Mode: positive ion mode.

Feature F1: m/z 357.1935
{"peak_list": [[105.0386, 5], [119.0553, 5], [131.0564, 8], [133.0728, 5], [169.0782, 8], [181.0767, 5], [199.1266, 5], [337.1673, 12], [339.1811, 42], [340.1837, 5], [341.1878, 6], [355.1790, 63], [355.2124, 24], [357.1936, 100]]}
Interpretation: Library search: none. Formula: undetermined. Neutral losses: H2O to 339.1811. RT 2.9 min.

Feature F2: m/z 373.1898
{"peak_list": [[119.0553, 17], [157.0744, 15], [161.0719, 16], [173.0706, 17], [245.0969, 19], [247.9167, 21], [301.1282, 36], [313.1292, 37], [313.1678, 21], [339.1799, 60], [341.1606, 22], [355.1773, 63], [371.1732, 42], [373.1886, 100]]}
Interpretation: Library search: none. Formula: undetermined. Neutral losses: C2H4O2 to 313.1678. RT 2.8 min.

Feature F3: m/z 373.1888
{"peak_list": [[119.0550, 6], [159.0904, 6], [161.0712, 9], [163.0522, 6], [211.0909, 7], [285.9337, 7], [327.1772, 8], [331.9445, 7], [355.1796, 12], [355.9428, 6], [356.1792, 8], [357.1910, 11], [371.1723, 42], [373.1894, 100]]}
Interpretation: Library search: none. Ranked ion formulas (unconfirmed): C17H30N2O5P+ (score 0.09, explains 42%). RT 2.6 min.

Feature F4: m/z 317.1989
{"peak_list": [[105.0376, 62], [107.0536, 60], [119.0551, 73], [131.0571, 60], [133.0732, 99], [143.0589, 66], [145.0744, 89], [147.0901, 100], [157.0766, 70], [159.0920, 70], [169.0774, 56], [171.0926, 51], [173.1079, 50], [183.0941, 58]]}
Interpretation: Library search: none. Formula: undetermined. Small ions: 173.1079 C11H13N2+, 159.0920 C10H11N2+, 157.0766 C10H9N2+. Often a marker: 159.0920 (tryptophan immonium); isomers are possible. RT 2.8 min.

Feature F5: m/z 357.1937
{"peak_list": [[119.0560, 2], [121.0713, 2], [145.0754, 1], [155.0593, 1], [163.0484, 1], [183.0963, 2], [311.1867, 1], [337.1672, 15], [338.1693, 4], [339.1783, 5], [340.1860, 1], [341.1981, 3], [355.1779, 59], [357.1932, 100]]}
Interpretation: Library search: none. Ranked ion formulas (unconfirmed): C17H30N2O4P+ (score 0.15, explains 51%). RT 2.8 min.

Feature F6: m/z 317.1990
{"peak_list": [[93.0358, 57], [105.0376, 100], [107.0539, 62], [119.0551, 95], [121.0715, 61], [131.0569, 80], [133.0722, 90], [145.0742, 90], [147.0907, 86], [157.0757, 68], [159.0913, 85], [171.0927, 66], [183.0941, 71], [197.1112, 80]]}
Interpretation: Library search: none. Formula: undetermined. Small ions: 159.0913 C10H11N2+, 157.0757 C10H9N2+. Often a marker: 159.0913 (tryptophan immonium); isomers are possible. RT 2.8 min.

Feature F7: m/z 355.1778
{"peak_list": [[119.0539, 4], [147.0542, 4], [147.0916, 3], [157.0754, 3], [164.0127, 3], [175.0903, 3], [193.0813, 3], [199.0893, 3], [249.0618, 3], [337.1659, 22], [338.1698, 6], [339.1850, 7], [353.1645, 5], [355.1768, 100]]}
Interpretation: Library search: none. Ranked ion formulas (unconfirmed): C19H23N4O3+ (score 0.09, explains 33%). Neutral losses: H2O to 337.1659. Small ions: 157.0754 C10H9N2+, 147.0916 C9H11N2+. RT 2.8 min.

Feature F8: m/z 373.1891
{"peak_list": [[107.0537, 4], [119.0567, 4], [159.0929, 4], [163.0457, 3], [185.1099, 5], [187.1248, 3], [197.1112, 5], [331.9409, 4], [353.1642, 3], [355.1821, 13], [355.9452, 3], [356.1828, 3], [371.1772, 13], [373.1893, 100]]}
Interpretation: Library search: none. Formula: undetermined. RT 2.7 min.

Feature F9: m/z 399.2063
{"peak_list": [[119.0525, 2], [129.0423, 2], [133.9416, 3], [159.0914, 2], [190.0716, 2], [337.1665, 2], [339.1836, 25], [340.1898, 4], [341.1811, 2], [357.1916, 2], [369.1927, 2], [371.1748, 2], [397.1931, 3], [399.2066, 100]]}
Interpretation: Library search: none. Formula: undetermined. Neutral losses: C2H4O2 to 339.1836. Small ions: 159.0914 C10H11N2+. RT 2.9 min.

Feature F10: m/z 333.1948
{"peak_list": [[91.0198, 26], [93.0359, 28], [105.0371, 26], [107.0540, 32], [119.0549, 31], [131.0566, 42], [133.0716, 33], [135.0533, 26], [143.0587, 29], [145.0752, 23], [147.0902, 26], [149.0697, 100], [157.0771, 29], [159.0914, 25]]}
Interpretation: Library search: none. Formula: undetermined. Small ions: 159.0914 C10H11N2+. Often a marker: 159.0914 (tryptophan immonium); isomers are possible. RT 2.9 min.

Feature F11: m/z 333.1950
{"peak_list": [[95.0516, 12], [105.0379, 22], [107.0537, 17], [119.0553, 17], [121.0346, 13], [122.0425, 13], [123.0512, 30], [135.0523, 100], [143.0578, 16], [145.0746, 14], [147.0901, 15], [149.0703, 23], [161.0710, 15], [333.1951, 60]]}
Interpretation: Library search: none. Formula: undetermined. RT 2.8 min.

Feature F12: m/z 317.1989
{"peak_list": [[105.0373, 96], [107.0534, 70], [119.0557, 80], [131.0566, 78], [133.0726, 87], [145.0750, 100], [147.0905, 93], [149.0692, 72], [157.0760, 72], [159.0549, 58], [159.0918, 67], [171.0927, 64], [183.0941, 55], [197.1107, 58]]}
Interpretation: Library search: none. Formula: undetermined. Small ions: 159.0918 C10H11N2+, 157.0760 C10H9N2+. Often a marker: 159.0918 (tryptophan immonium); isomers are possible. RT 2.8 min.

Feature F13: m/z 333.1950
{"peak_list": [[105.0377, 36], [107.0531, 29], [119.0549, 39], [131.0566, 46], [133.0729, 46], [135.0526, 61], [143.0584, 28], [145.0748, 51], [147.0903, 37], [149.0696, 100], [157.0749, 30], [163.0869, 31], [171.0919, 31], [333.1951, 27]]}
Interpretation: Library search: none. Formula: undetermined. Small ions: 171.0919 C11H11N2+. RT 2.8 min.

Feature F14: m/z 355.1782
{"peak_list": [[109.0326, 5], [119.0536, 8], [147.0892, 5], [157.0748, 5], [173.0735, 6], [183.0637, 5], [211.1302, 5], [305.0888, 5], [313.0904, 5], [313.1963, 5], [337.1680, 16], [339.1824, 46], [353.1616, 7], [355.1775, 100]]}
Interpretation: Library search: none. Formula: undetermined. Neutral losses: H2O to 337.1680. RT 2.8 min.

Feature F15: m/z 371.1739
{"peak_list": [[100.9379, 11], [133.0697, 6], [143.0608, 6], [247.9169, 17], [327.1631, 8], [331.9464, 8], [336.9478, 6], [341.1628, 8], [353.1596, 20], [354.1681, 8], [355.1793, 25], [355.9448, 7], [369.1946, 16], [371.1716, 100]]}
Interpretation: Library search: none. Formula: undetermined. Neutral losses: CH2O to 341.1628. Small ions: 143.0608 C9H7N2+. RT 2.7 min.

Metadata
Species: Sarcophyton glaucum
MS platform: maXis
Study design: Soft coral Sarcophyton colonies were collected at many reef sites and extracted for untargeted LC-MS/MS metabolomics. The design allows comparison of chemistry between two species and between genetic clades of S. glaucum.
Preparation in this study: Dried coral extracted with dichloromethane-methanol (1:1); internal standard added; reverse-phase C18 LC, ESI positive, maXis QTOF.
Run details: genotype: clade F; extract: dichloromethane-methanol (1:1); method: C18 reverse phase, ESI positive, maXis; material: soft coral tissue, dried; latitude and longitude as deposited: 6.98 N, 134.22 E
Data set: Sarcophyton coral samples from Palau
Keywords: coral
